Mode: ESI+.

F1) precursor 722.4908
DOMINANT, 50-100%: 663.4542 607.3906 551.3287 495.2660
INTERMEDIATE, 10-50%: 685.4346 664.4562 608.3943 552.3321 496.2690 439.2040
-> Formula: undetermined. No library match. Elutes at 11.5 min.

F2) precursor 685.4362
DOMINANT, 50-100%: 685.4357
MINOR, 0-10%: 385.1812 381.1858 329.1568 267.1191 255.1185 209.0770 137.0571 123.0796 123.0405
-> Tentative composition C42H63NaO4P+. Another ion of the same compound would help confirm this. Elutes at 11.5 min.

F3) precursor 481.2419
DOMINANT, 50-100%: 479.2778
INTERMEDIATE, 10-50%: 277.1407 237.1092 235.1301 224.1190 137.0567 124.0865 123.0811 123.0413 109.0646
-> Low-mass fragments fit 124.0865 C6H10N3+. Formula: undetermined. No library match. Elutes at 11.5 min.

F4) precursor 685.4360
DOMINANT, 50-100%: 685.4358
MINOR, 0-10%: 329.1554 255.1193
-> Tentative composition C42H63NaO4P+. Another ion of the same compound would help confirm this. Elutes at 11.5 min.

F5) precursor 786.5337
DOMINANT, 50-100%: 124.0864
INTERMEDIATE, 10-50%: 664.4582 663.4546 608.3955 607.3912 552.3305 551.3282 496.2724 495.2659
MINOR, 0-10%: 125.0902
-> Low-mass fragments fit 124.0864 C6H10N3+. Formula: undetermined. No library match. Elutes at 11.5 min.

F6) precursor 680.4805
DOMINANT, 50-100%: 663.4535 [C42H64O4P+ (loss of NH3)] 607.3900 [C38H56O4P+ (loss of C4H11N)] 551.3292 [C34H48O4P+] 495.2668 [C30H40O4P+]
INTERMEDIATE, 10-50%: 664.4557 608.3925 552.3324 496.2686 439.2047 [C26H32O4P+] 123.0404
-> [M+NH4]+ of C42H63O4P, probably Tris(2,4-di-tert-butylphenyl)phosphate, CC(C)(C)c1ccc(OP(=O)(Oc2ccc(C(C)(C)C)cc2C(C)(C)C)Oc2ccc(C(C)(C)C)cc2C(C)(C)C)c(C(C)(C)C)c1. Likely class: Organic phosphoric acids and derivatives. Confidence 0.81. Elutes at 11.5 min.
Candidates for C42H63O4P [M+NH4]+, with the chance of each: Tris(2,4-di-tert-butylphenyl)phosphate, CC(C)(C)c1ccc(OP(=O)(Oc2ccc(C(C)(C)C)cc2C(C)(C)C)Oc2ccc(C(C)(C)C)cc2C(C)(C)C)c(C(C)(C)C)c1 (0.81); something else (0.19)

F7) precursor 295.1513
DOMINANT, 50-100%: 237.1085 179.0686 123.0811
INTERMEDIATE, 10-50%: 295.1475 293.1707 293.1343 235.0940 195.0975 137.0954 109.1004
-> Low-mass fragments fit 109.1004 C8H13+. Formula candidates: C14H22F3O3+ (79% of fragment height). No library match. Elutes at 11.6 min.

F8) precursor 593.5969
DOMINANT, 50-100%: 310.3102 [C20H40NO+]
INTERMEDIATE, 10-50%: 327.3366 [C20H43N2O+] 311.3147 309.3264 [C20H41N2+]
MINOR, 0-10%: 593.6006 [C38H77N2O2+ precursor] 573.5540 328.3419 323.1456 123.0800 123.0405
-> Tentatively CCCCCCCCCCCCCCCCCC(=O)NCCNC(=O)CCCCCCCCCCCCCCCCC or a related isomer (C38H76N2O2, [M+H]+). A better scan would help confirm this. Confidence 0.62. Elutes at 11.6 min.
Candidates for C38H76N2O2 [M+H]+, with the chance of each: CCCCCCCCCCCCCCCCCC(=O)NCCNC(=O)CCCCCCCCCCCCCCCCC (0.62); N-(2-aminoethyl)-N-octadecanoyloctadecanamide, CCCCCCCCCCCCCCCCCC(=O)N(CCN)C(=O)CCCCCCCCCCCCCCCCC (0.03); CC(C)CCCCCCCCCCCCCCC(=O)NCCNC(=O)CCCCCCCCCCCCCCC(C)C (0.03); something else (0.32)

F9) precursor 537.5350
DOMINANT, 50-100%: 282.2791 [C18H36NO+]
INTERMEDIATE, 10-50%: 299.3055 [C18H39N2O+] 283.2821 281.2948 [C18H37N2+]
MINOR, 0-10%: 300.3083 295.1495 237.1091 193.0831 123.0798 123.0405
-> Tentatively N-[2-(hexadecanoylamino)ethyl]hexadecanamide, CCCCCCCCCCCCCCCC(=O)NCCNC(=O)CCCCCCCCCCCCCCC or a related isomer (C34H68N2O2, [M+H]+). Likely class: Fatty Acyls. Confidence 0.65. Elutes at 11.7 min.
Candidates for C34H68N2O2 [M+H]+, with the chance of each: N-[2-(hexadecanoylamino)ethyl]hexadecanamide, CCCCCCCCCCCCCCCC(=O)NCCNC(=O)CCCCCCCCCCCCCCC (0.65); something else (0.35)

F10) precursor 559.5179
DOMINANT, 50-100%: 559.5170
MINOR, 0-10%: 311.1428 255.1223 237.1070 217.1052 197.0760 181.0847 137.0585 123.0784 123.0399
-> Ion formula C34H68N2NaO2+; adduct and structure open. Another ion of the same compound would help confirm this. Elutes at 11.9 min.

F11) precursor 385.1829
DOMINANT, 50-100%: 255.1194 [C11H20NaO5+] 237.1091 123.0398
INTERMEDIATE, 10-50%: 311.1463 [C14H24NaO6+ (loss of C3H6O2)] 197.0786 183.0628 [C7H12NaO4+] 181.0818 179.0674 137.0568 121.0611
-> Tentative composition C17H30NaO8+. Confidence 0.60. Elutes at 12.2 min.

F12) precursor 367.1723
DOMINANT, 50-100%: 237.1097 209.0773 179.0671 123.0410
INTERMEDIATE, 10-50%: 365.1891 307.1501 [C15H24NaO5+ (loss of C2H4O2)] 193.0818 183.0622 [C7H12NaO4+] 181.0840 137.0566
-> Tentative composition C17H28NaO7+. The call may need more than this one scan. Confidence 0.63. Elutes at 12.3 min.

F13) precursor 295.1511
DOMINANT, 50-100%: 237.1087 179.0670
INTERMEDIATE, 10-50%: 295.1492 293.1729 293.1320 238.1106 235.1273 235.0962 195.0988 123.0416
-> Tentative composition C14H24NaO5+. A better scan would help confirm this. Confidence 0.78. Elutes at 12.4 min.
Candidates for C14H24O5 [M+Na]+, with the chance of each: 1,2-bis[(4S)-2,2-dimethyl-1,3-dioxolan-4-yl]but-3-en-2-ol, C=CC(O)(CC1COC(C)(C)O1)C1COC(C)(C)O1 (0.12); something else (0.88)

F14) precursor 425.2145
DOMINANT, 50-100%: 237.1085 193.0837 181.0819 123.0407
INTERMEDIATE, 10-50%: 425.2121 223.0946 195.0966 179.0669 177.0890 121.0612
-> Ion formula C20H34NaO8+; adduct and structure open. A better scan would help confirm this. Elutes at 12.4 min.

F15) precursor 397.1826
DOMINANT, 50-100%: 209.0776 123.0411
INTERMEDIATE, 10-50%: 395.2046 267.1212 [C12H20NaO5+] 237.1088 223.0932 [C10H16NaO4+] 195.0987 193.0818 137.0558 121.0620 [C6H10NaO+]
-> C18H30NaO8+; most likely C18H30O8 as [M+Na]+. No structure assigned. A better scan would help confirm this. Confidence 0.80. Elutes at 12.5 min.

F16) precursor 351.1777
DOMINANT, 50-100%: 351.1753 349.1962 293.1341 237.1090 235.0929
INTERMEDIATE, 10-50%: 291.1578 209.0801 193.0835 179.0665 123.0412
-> Losses from the precursor: C2H4O2 to 291.1578. Formula: undetermined. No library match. Elutes at 12.5 min.

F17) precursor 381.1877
DOMINANT, 50-100%: 381.1900 [C18H30NaO7+ precursor] 379.1733 209.0784 123.0414
INTERMEDIATE, 10-50%: 237.1106 223.0925 195.0968 193.0829 179.1037 [C9H16NaO2+] 121.0624 [C6H10NaO+]
-> C18H30NaO7+; most likely C18H30O7 as [M+Na]+. No structure assigned. A better scan would help confirm this. Confidence 0.85. Elutes at 12.6 min.

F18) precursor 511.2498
DOMINANT, 50-100%: 267.1205 [C10H15N6O3+] 123.0418
INTERMEDIATE, 10-50%: 253.1034 237.1092 235.1297 223.0950 209.0794 193.0832 181.0829 179.0672
-> Tentative composition C22H35N6O8+. The call may need more than this one scan. Confidence 0.60. Elutes at 12.6 min.

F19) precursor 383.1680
DOMINANT, 50-100%: 255.1191 [C11H20NaO5+] 237.1092 209.0770 183.0614 179.0677 123.0419 121.0616 [C6H10NaO+]
INTERMEDIATE, 10-50%: 223.0945 [C10H16NaO4+] 181.0834 137.0577
-> C17H28NaO8+; most likely C17H28O8 as [M+Na]+. No structure assigned. Confidence 0.88. Elutes at 12.6 min.

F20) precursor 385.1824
DOMINANT, 50-100%: 255.1193 [C11H20NaO5+] 123.0406
INTERMEDIATE, 10-50%: 237.1100 197.0775 195.0981 183.0622 [C7H12NaO4+] 181.0825 179.0689 137.0569 121.0618 [C6H10NaO+]
-> Tentative composition C17H30NaO8+. Confidence 0.60. Elutes at 12.7 min.

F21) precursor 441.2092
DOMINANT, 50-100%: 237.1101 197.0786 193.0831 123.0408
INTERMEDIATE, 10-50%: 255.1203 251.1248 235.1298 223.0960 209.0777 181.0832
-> Formula: undetermined. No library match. Elutes at 12.8 min.

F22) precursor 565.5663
DOMINANT, 50-100%: 310.3107 [C20H40NO+] 282.2790 [C18H36NO+]
INTERMEDIATE, 10-50%: 327.3372 [C20H43N2O+] 311.3136 309.3268 [C20H41N2+] 299.3050 [C18H39N2O+] 283.2821 281.2955 [C18H37N2+]
MINOR, 0-10%: 565.5655 [C36H73N2O2+ precursor] 328.3402
-> [M+H]+ of C36H72N2O2; probably N-[2-(hexadecanoylamino)ethyl]octadecanamide, CCCCCCCCCCCCCCCCCC(=O)NCCNC(=O)CCCCCCCCCCCCCCC or a near isomer. Likely class: Fatty Acyls. Confidence 0.73. Elutes at 12.9 min.
Candidates for C36H72N2O2 [M+H]+, with the chance of each: N-[2-(hexadecanoylamino)ethyl]octadecanamide, CCCCCCCCCCCCCCCCCC(=O)NCCNC(=O)CCCCCCCCCCCCCCC (0.73); something else (0.27)

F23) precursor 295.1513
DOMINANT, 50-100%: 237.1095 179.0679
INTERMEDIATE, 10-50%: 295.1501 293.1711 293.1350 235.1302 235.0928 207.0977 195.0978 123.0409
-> Tentative composition C14H24NaO5+. Confidence 0.80. Elutes at 12.9 min.
Candidates for C14H24O5 [M+Na]+, with the chance of each: 1,2-bis[(4S)-2,2-dimethyl-1,3-dioxolan-4-yl]but-3-en-2-ol, C=CC(O)(CC1COC(C)(C)O1)C1COC(C)(C)O1 (0.16); something else (0.84)

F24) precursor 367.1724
DOMINANT, 50-100%: 237.1092 209.0773 179.0672 123.0410
INTERMEDIATE, 10-50%: 365.1935 223.0945 [C10H16NaO4+] 193.0823 181.0826 137.0569 121.0618 [C6H10NaO+]
-> Tentative composition C17H28NaO7+. The call may need more than this one scan. Confidence 0.65. Elutes at 12.9 min.

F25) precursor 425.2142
DOMINANT, 50-100%: 237.1094 123.0414
INTERMEDIATE, 10-50%: 425.2120 [C20H34NaO8+ precursor] 423.1972 295.1509 [C14H24NaO5+] 223.0935 [C10H16NaO4+] 209.0767 195.0997 181.0830 137.0568
-> C20H34NaO8+; most likely C20H34O8 as [M+Na]+. No structure assigned. Confidence 0.89. Elutes at 13.0 min.

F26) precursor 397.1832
DOMINANT, 50-100%: 209.0777 193.0842 123.0414
INTERMEDIATE, 10-50%: 397.1832 [C18H30NaO8+ precursor] 267.1183 237.1087 223.0925 181.0849 179.0675 121.0625 [C6H10NaO+]
-> C18H30NaO8+; most likely C18H30O8 as [M+Na]+. No structure assigned. A better scan would help confirm this. Confidence 0.84. Elutes at 13.0 min.

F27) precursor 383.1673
DOMINANT, 50-100%: 255.1187 237.1090 179.0673 123.0410 121.0621 [C6H10NaO+]
INTERMEDIATE, 10-50%: 209.0779 193.0827 183.0627 [C7H12NaO4+] 181.0817 137.0579
-> C17H28NaO8+; most likely C17H28O8 as [M+Na]+. No structure assigned. Confidence 0.89. Elutes at 13.0 min.

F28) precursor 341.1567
DOMINANT, 50-100%: 209.0774 183.0623 [C7H12NaO4+]
INTERMEDIATE, 10-50%: 341.1548 [C15H26NaO7+ precursor] 255.1220 [C13H19O5+ (loss of C2H7NaO2)] 211.0917 193.0825 181.0837 137.0581 123.0410 121.0615
-> Tentative composition C15H26NaO7+. Another ion of the same compound would help confirm this. Confidence 0.86. Elutes at 13.0 min.

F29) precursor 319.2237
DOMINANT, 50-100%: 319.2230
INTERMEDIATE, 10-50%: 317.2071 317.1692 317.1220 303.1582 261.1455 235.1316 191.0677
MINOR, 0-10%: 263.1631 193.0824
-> Tentative composition C18H32NaO3+. A better scan would help confirm this. Elutes at 13.0 min.

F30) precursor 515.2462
DOMINANT, 50-100%: 237.1096 209.0794 181.0839 137.0569 123.0411
INTERMEDIATE, 10-50%: 223.0932 217.1036 [C6H13N6O3+] 197.0778 195.0972 193.0827
-> Tentative composition C21H35N6O9+. The call may need more than this one scan. Confidence 0.77. Elutes at 13.0 min.

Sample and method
Source given for the study: food metagenome
Instrument: maXis
Preparation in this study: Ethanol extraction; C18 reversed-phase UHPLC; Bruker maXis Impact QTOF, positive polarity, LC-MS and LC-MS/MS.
This injection: method: C18 RP-UHPLC, maXis Impact, positive mode; extract: ethanol; food: Cocura pulp (no skin); material: food; setting: Amazon food
Project: UrbanizationGradient Foods
MassIVE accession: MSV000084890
